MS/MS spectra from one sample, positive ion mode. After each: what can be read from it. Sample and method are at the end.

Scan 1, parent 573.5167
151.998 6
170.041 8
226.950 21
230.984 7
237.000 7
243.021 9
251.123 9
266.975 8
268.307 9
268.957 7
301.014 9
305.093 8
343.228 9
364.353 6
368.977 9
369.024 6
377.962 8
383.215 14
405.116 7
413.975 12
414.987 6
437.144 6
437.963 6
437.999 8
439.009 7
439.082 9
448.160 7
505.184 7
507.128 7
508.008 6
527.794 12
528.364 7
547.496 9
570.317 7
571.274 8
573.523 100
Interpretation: Ion formula probably C36H70NaO3+. Another ion of the same compound would help confirm this. tR 10.4 min.

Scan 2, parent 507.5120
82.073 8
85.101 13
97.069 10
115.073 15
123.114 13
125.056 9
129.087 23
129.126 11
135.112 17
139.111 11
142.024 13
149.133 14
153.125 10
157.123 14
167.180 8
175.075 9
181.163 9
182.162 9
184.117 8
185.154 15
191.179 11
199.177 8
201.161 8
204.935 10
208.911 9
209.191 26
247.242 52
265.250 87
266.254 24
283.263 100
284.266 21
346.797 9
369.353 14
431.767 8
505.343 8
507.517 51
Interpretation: Ion formula probably C34H67O2+. Class: Fatty Acyls. tR 8.9 min.

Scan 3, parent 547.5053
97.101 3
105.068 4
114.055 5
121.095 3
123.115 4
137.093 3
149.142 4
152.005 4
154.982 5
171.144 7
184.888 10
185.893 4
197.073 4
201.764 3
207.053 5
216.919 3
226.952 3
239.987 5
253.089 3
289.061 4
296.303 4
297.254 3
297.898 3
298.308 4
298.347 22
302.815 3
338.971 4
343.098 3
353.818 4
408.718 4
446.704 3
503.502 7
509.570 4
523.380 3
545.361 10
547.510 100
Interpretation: By mass alone: 114.055 C5H8NO2+, 97.101 C7H13+. tR 8.9 min.

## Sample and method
Organism: Homo sapiens
Acquired on: impact
Time: day 0
Extract: ethanol-water (9:1)
Method: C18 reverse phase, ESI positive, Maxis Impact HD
Clinical group: healthy
Material: feces
Study: Malawi Legume Study
